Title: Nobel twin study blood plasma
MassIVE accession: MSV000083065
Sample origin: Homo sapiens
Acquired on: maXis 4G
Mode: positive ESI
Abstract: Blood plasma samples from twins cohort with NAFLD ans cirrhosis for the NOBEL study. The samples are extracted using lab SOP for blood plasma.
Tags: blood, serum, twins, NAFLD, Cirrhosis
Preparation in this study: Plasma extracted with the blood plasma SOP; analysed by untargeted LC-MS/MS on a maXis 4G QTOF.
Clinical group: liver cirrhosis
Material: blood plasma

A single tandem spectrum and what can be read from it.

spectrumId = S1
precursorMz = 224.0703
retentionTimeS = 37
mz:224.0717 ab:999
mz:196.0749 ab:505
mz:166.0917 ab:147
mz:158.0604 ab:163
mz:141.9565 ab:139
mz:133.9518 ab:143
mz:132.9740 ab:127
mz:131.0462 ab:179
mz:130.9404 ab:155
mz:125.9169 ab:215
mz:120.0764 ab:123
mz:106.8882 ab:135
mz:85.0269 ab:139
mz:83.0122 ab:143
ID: Best ion formula, uncertain: C14H10NO2+. Some main peaks are unassigned, so the spectrum may be mixed.
